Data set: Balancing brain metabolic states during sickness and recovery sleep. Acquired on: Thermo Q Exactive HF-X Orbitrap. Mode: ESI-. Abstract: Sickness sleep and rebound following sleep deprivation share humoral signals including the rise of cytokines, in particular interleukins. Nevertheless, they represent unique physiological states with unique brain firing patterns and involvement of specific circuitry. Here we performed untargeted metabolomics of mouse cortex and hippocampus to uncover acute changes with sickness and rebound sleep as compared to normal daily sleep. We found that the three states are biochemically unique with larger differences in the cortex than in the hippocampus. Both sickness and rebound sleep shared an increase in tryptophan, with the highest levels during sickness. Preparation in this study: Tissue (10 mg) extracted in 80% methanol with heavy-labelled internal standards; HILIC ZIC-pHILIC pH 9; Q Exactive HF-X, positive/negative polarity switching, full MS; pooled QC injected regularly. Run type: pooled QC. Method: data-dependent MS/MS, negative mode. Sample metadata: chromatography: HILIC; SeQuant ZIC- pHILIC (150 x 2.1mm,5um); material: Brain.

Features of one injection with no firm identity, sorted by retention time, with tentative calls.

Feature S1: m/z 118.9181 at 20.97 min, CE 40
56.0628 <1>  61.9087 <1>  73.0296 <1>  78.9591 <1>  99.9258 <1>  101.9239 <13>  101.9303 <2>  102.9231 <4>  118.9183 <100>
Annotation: Reads as inorganic or metal-containing ion. Confidence 0.80. The spectrum may be mixed.

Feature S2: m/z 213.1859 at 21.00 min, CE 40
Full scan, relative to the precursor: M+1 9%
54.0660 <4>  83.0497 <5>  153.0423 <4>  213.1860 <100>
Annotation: The ion is C13H25O2-.

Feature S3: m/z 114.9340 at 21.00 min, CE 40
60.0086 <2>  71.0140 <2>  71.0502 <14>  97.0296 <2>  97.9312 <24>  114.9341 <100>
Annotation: Formula: undetermined. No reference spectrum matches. The spectrum may be mixed.

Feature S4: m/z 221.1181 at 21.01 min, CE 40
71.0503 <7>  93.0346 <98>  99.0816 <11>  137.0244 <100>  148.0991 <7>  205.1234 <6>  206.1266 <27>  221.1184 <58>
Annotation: [M-H]- of C13H18O3; a weak lead is Hexyl salicylate, CCCCCCOC(=O)c1ccccc1O or something close to it. Likely class: Benzene and substituted derivatives. Confidence 0.51. The spectrum may be mixed.
Ranked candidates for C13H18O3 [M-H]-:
  Hexyl salicylate, CCCCCCOC(=O)c1ccccc1O: 0.41
  other: 0.59
Peak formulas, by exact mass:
  221.1184: C13H17O3- (precursor)
  137.0244: C7H5O3-
  99.0816: C6H11O-
  93.0346: C6H5O-
  71.0503: C4H7O-

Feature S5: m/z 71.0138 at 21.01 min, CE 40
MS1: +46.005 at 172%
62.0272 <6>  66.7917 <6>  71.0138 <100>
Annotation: Ion formula probably C3H3O2-. Possibly formed in the source.

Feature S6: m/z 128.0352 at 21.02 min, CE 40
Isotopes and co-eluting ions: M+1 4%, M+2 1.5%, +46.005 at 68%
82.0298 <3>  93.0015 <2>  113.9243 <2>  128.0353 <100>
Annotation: The ion is C5H6NO3-.

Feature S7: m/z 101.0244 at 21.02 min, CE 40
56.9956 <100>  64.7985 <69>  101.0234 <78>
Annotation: The ion is C4H5O3-. This scan alone may not settle the call. The spectrum may be mixed.

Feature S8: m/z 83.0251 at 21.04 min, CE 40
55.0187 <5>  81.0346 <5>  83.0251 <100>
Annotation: C3H3N2O-; most likely C3H4N2O as [M-H]-. No structure assigned.

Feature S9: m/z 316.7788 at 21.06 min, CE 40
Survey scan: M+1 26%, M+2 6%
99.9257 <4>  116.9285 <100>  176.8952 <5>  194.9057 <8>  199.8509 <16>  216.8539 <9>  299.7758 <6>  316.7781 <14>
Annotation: Reads as inorganic or metal-containing ion. Confidence 0.80.

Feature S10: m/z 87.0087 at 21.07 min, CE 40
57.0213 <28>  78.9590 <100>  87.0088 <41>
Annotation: The ion is C3H3O3-. Another ion of the same compound would help confirm this. The spectrum may be mixed.

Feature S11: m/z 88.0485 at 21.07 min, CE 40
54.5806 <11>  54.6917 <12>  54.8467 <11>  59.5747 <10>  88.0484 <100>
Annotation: Ion formula probably C4H7O2-. What was isolated is the M+1 isotope of that ion. The spectrum may be mixed.

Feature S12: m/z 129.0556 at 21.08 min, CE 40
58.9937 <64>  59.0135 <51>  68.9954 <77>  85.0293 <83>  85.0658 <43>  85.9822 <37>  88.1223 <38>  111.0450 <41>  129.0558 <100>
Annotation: Ion formula probably C6H9O3-. Confidence 0.77. The spectrum may be mixed.
Peak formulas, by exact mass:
  129.0558: C6H9O3- (precursor)
  111.0450: C6H7O2-
  85.0658: C5H9O-
  85.0293: C4H5O2-
  59.0135: C2H3O2-

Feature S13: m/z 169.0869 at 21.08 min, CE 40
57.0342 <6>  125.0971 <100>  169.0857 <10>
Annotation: C9H13O3-; most likely C9H14O3 as [M-H]-. No structure assigned. This scan alone may not settle the call. Confidence 0.87. The spectrum may be mixed.
Ranked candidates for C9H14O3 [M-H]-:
  CC(=O)C1CC(C(=O)O)C1(C)C: 0.12
  2,2-dimethyl-4-oxocyclohexane-1-carboxylic acid, CC1(C)CC(=O)CCC1C(=O)O: 0.05
  2,2-dimethyl-5-oxocyclohexane-1-carboxylic acid, CC1(C)CCC(=O)CC1C(=O)O: 0.05
  other: 0.78
Peak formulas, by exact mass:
  169.0857: C9H13O3- (precursor)
  125.0971: C8H13O-
  57.0342: C3H5O-

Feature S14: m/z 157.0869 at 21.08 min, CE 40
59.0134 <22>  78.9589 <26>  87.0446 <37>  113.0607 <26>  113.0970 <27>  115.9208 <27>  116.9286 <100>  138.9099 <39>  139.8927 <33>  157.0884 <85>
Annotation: C8H13O3-; most likely C8H14O3 as [M-H]-. No structure assigned. The spectrum may be mixed.

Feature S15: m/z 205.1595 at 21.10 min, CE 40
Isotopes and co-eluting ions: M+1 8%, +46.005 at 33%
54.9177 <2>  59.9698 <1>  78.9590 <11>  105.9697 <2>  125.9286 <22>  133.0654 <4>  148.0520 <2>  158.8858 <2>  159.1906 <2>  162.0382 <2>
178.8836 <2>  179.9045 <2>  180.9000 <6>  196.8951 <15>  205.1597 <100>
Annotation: Ion formula probably C14H21O-. The call may need more than this one scan.

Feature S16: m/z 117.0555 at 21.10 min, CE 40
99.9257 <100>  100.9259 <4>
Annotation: Ion formula probably C5H9O3-. Another ion of the same compound would help confirm this. The spectrum may be mixed.

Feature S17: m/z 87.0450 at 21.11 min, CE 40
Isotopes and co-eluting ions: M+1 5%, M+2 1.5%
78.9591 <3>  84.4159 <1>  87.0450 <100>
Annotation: Ion formula probably C4H7O2-. This scan alone may not settle the call.

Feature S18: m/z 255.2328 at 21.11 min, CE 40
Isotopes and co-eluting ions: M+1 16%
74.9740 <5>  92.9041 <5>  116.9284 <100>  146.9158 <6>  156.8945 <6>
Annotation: The ion is C16H31O2-. Some main peaks are unassigned, so the spectrum may be mixed.

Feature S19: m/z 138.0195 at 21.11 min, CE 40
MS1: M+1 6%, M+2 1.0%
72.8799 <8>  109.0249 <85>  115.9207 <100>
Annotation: The ion is C6H4NO3-. Some main peaks are unassigned, so the spectrum may be mixed.
